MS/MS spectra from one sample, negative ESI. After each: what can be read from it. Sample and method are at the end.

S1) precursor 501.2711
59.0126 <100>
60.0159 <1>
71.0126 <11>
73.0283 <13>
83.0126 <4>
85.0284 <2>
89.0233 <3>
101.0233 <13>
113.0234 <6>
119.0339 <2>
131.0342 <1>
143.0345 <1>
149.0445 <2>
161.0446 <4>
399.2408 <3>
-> Tentative formulas, best first: C26H37N4O6- (97% of fragment height). CE 27.5.

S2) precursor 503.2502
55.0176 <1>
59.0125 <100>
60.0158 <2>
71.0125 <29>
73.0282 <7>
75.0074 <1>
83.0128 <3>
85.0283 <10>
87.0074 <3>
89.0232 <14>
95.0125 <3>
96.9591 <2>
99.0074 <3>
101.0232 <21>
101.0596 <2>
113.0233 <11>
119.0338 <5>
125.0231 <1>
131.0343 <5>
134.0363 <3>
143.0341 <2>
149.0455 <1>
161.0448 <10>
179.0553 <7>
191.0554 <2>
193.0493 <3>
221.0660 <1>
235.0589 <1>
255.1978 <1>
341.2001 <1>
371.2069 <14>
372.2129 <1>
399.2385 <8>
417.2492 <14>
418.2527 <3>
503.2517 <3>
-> Losses from the precursor: C3H2O3 to 417.2492. Tentative formulas, best first: C25H35N4O7- (89% of fragment height). CE 27.5.

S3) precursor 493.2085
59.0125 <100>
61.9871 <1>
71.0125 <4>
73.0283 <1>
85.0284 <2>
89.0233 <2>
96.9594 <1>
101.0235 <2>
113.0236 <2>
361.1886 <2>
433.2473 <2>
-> Tentative formulas, best first: C26H29N4O6- (85% of fragment height). CE 27.5.

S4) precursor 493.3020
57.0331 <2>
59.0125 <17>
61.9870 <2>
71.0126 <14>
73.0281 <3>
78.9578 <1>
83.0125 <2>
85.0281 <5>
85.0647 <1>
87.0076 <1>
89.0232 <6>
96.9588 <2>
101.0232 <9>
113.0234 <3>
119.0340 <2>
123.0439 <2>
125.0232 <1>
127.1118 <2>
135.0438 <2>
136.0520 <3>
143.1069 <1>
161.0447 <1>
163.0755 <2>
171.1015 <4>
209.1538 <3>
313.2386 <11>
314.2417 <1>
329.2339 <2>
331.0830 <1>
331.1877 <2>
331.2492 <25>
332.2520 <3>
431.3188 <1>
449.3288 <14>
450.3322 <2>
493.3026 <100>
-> Losses from the precursor: C6H10O5 to 331.2492, C6H12O6 to 313.2386. CE 27.5.

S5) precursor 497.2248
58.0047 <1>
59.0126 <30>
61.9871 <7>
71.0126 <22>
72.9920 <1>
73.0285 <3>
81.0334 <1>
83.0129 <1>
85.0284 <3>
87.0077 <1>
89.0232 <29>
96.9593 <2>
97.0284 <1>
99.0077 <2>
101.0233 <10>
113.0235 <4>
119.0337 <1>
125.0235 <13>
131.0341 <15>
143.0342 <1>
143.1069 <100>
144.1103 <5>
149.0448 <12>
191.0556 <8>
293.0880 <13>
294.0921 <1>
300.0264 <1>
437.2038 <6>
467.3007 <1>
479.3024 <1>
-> Tentative formulas, best first: C22H33N4O9- (90% of fragment height). CE 27.5.

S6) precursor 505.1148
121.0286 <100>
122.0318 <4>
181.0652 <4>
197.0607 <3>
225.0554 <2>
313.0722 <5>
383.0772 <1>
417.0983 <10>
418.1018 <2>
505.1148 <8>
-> Tentative formulas, best first: C28H17N4O6- (87% of fragment height). CE 27.5.

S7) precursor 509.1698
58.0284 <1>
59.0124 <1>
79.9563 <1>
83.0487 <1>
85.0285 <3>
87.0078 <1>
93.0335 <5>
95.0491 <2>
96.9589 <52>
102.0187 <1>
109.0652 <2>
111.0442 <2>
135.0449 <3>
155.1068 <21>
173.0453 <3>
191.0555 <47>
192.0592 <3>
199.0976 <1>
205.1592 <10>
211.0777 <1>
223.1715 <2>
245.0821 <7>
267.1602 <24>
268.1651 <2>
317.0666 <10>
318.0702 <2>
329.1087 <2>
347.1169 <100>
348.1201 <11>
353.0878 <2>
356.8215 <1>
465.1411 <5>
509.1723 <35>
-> Best ion formula, uncertain: C21H33O12S-. CE 27.5.
Fragment ions: m/z 155.1068 C9H15O2- | m/z 191.0555 C7H11O6- | m/z 205.1592 C14H21O- | m/z 245.0821 C14H13O4- | m/z 267.1602 C15H23O4- | m/z 347.1169 C15H23O7S- | m/z 509.1723 C21H33O12S- (precursor)

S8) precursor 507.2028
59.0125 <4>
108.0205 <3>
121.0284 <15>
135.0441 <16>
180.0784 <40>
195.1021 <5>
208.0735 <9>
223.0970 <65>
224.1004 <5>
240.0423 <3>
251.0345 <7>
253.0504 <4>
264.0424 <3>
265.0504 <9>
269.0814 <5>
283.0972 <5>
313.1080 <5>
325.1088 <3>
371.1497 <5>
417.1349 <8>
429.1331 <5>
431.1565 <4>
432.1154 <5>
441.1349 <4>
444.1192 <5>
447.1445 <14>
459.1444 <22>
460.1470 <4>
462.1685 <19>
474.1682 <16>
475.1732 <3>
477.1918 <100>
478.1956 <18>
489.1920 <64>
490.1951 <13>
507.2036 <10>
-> Losses from the precursor: H2O to 489.1920, CH2O to 477.1918. CE 27.5.

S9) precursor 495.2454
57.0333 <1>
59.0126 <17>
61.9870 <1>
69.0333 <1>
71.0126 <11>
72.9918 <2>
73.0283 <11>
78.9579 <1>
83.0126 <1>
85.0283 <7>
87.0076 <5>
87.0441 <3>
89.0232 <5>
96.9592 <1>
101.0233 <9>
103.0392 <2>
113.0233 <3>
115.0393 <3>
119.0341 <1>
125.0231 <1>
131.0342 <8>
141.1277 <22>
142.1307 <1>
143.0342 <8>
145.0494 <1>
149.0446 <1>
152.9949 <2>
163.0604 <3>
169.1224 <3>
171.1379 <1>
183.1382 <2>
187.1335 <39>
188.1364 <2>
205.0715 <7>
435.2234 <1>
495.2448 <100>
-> Tentative formulas, best first: C23H35N4O8- (95% of fragment height). CE 27.5.

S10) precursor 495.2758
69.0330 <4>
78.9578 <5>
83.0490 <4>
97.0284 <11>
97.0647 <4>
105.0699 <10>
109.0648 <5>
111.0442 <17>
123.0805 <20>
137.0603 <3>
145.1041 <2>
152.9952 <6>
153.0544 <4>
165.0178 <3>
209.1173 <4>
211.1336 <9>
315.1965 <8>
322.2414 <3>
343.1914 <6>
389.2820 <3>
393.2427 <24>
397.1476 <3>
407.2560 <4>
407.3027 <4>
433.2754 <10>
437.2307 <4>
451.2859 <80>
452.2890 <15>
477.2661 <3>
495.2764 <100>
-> Losses from the precursor: CO2 to 451.2859. CE 27.5.

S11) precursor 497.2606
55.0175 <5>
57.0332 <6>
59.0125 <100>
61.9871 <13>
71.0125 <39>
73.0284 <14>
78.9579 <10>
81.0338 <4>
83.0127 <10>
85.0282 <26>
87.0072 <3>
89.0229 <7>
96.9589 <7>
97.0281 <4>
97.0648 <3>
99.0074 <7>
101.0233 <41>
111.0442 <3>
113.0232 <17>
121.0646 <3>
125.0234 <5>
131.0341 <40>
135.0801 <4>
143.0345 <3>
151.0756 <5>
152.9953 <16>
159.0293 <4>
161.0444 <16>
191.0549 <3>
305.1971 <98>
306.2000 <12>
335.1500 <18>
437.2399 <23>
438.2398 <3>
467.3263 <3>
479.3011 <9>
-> Losses from the precursor: C2H4O2 to 437.2399. Tentative formulas, best first: C23H37N4O8- (83% of fragment height). CE 27.5.

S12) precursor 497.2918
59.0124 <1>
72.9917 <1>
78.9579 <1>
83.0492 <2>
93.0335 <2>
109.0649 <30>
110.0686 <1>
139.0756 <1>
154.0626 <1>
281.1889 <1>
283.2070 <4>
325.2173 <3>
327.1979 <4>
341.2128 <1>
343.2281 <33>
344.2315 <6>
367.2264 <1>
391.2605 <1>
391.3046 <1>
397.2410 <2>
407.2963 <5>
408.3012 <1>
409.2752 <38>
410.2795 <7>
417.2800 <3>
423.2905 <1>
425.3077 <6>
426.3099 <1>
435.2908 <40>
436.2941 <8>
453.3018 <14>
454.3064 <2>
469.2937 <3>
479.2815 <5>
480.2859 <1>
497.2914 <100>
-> Losses from the precursor: H2O to 479.2815, CO2 to 453.3018. CE 27.5.

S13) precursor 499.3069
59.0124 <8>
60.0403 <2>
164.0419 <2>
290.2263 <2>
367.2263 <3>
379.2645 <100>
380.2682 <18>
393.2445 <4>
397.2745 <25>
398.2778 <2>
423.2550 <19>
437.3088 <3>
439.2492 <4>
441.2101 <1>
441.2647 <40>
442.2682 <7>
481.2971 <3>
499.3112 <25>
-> Best ion formula, uncertain: C30H43O6-. CE 27.5.
Fragment ions: m/z 379.2645 C26H35O2- | m/z 393.2445 C26H33O3- | m/z 397.2745 C26H37O3- | m/z 423.2550 C27H35O4- | m/z 439.2492 C27H35O5- | m/z 441.2647 C27H37O5- | m/z 499.3112 C30H43O6- (precursor)

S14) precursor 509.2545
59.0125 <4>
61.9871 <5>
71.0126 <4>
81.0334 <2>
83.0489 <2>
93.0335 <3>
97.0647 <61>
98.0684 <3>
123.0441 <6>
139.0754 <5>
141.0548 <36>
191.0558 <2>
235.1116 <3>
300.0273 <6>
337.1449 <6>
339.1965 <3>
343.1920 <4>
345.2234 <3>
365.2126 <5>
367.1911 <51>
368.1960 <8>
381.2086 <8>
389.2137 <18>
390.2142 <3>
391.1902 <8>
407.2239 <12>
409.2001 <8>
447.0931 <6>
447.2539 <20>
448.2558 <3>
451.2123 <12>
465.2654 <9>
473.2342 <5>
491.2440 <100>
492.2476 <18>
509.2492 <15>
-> Best ion formula, uncertain: C30H37O7-. CE 27.5.
Fragment ions: m/z 141.0548 C7H9O3- | m/z 337.1449 C21H21O4- | m/z 343.1920 C21H27O4- | m/z 365.2126 C24H29O3- | m/z 367.1911 C23H27O4- | m/z 389.2137 C26H29O3- | m/z 391.1902 C25H27O4- | m/z 407.2239 C26H31O4- | m/z 447.2539 C29H35O4- | m/z 451.2123 C27H31O6- | m/z 465.2654 C29H37O5- | m/z 473.2342 C30H33O5- | m/z 491.2440 C30H35O6- | m/z 509.2492 C30H37O7- (precursor)

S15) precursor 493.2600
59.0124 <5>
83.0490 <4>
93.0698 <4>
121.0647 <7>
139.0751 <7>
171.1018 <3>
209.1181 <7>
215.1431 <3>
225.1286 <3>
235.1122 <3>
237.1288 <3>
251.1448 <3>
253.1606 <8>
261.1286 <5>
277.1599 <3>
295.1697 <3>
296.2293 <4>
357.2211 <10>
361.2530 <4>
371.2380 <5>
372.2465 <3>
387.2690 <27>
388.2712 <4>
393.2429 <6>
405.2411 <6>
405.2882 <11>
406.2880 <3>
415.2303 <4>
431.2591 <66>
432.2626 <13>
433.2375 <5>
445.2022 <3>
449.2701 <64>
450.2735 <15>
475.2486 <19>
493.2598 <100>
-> Best ion formula, uncertain: C30H37O6-. CE 27.5.
Fragment ions: m/z 171.1018 C9H15O3- | m/z 209.1181 C12H17O3- | m/z 225.1286 C16H17O- | m/z 235.1122 C17H15O- | m/z 237.1288 C17H17O- | m/z 251.1448 C18H19O- | m/z 253.1606 C18H21O- | m/z 261.1286 C19H17O- | m/z 277.1599 C20H21O- | m/z 295.1697 C20H23O2- | m/z 361.2530 C26H33O- | m/z 371.2380 C27H31O- | m/z 387.2690 C28H35O- | m/z 393.2429 C26H33O3- | m/z 431.2591 C29H35O3- | m/z 433.2375 C28H33O4- | m/z 449.2701 C29H37O4- | m/z 475.2486 C30H35O5- | m/z 493.2598 C30H37O6- (precursor)

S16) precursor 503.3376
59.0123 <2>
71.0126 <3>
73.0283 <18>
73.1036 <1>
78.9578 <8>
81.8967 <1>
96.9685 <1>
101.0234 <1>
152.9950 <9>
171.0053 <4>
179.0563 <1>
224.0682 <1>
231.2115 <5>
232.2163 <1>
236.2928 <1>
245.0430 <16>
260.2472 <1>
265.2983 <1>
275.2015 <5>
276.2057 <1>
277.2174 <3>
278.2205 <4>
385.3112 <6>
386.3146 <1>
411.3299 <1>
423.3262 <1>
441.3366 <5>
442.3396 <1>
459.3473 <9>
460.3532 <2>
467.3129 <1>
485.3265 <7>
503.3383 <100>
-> Likely formula C30H48O6 ([M-H]-, ion C30H47O6-). CE 27.5.

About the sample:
Species named by the depositors: Kadsura longipedunculata
MS platform: Q Exactive
Data set: Reference metabolome of Kadsura longipedunculata, several tissues, redundant spectra removed
